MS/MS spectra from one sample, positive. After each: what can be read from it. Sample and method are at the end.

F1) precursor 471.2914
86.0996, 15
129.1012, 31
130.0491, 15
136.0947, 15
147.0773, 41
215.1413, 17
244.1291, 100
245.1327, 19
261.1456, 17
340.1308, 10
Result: Likely formula C21H38N6O6 ([M+H]+, ion C21H39N6O6+). A better scan would help confirm this. tR 0.6 min.
Peak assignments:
- 129.1012 C6H13N2O+
- 130.0491 C5H8NO3+
- 147.0773 C5H11N2O3+
- 215.1413 C15H19O+
- 244.1291 C10H18N3O4+
Candidates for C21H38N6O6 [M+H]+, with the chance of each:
- CC(C)C(NC(=O)C(N)CCCCN)C(=O)N1CCCC1C(=O)NC(CCC(N)=O)C(=O)O (in silico): 14%
- none of these: 86%

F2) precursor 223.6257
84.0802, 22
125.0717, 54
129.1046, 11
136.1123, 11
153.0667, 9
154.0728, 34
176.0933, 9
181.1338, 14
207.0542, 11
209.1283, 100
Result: Formula: undetermined. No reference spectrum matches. tR 0.6 min.

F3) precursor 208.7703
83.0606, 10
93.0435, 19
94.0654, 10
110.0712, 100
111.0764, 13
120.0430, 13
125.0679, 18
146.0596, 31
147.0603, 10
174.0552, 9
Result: Formula: undetermined. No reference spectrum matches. tR 0.7 min.

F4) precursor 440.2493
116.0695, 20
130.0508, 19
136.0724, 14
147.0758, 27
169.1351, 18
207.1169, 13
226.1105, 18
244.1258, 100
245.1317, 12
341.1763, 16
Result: Low-mass fragments fit 116.0695 C5H10NO2+. Formula: undetermined. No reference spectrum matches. tR 1.6 min.

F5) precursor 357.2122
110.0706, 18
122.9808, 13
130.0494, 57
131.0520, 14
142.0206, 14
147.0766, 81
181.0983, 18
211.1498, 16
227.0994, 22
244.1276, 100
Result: Low-mass fragments fit 130.0494 C5H8NO3+. Formula: undetermined. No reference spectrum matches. tR 1.8 min.

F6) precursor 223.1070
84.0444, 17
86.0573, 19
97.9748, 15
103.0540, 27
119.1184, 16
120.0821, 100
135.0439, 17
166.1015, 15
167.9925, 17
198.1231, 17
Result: Tentative composition C11H15N2O3+. Some main peaks are unassigned, so the spectrum may be mixed. tR 2.2 min.

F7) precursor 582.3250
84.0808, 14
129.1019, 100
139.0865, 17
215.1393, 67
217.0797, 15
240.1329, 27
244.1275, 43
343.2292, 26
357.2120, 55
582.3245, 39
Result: Likely formula C26H43N7O8 ([M+H]+, ion C26H44N7O8+). A better scan would help confirm this. tR 2.5 min.
Peak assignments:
- 84.0808 C5H10N+
- 129.1019 C6H13N2O+
- 139.0865 C7H11N2O+
- 215.1393 C10H19N2O3+
- 240.1329 C11H18N3O3+
- 244.1275 C10H18N3O4+
- 343.2292 C11H31N6O6+
- 357.2120 C16H29N4O5+
- 582.3245 precursor

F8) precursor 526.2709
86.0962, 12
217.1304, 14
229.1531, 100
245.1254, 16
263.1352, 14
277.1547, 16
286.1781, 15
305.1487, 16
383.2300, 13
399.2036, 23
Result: Low-mass fragments fit 86.0962 C5H12N+. Formula: undetermined. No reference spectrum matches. tR 4.5 min.

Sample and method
Species: Pseudomonas aeruginosa
Acquired on: maXis
Preparation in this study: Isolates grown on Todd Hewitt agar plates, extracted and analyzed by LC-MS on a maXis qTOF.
Medium: Todd Hewitt agar
Material: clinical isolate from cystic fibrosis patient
Dataset: CF Strains Todd Hewitt Agar
Tags: Cystic fibrosis, bacterial isolates
